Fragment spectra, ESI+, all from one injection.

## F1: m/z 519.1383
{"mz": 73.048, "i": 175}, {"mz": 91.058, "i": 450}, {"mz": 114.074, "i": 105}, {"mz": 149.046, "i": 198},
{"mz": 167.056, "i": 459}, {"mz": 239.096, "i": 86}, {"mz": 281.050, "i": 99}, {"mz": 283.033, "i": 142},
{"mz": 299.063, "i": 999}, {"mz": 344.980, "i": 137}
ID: Likely siloxane background ion. (p = 0.95). Retention time: 10.0 min.

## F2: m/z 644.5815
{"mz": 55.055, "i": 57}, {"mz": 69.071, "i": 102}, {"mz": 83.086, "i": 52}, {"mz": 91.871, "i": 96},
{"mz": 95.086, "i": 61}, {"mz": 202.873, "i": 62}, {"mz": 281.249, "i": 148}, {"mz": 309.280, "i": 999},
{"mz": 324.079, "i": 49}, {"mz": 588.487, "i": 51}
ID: Candidate ion formulas, none certain: C38H78NO6+ (69% of fragment height). If right, neutral C38H74O6, [M+NH4]+. Under C38H78NO6+: main product ions: 309.280 C20H37O2+, 281.249 C18H33O2+, 95.086 C7H11+, 83.086 C6H11+, 69.071 C5H9+, 55.055 C4H7+. Retention time: 10.3 min.

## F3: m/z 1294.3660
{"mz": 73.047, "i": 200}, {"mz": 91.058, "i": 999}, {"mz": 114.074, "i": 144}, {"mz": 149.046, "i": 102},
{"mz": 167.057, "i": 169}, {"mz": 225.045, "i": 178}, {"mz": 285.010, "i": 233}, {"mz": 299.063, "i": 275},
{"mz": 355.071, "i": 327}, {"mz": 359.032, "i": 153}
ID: Likely siloxane background ion. (p = 0.95). Retention time: 10.4 min.

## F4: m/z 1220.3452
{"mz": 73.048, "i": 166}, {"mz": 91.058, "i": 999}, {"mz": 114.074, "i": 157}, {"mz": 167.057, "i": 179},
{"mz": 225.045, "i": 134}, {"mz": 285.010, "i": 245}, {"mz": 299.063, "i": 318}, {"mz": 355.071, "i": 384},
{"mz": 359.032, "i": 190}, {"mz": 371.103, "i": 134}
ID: Likely siloxane background ion. (p = 0.95). Retention time: 10.5 min.

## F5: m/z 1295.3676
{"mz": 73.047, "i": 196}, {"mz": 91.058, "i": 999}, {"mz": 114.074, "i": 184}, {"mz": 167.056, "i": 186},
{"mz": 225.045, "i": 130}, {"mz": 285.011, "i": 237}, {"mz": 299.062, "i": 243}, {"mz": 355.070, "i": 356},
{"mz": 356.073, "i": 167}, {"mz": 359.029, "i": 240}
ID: Likely siloxane background ion. (p = 0.95). Retention time: 10.6 min.

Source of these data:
Mass spectrometer: Q Exactive
Study design: Extracts and fractions of a cyanobacterium (strain 2286) were analysed by LC-MS/MS on a Q Exactive to benchmark data-dependent acquisition settings. Runs include crude extract, SPE fractions, and solvent blanks.
Run type: blank
Project: Cyanobacteria 2286 metabolomics on Q Exactive
Keywords: Cyanobacteria
Repository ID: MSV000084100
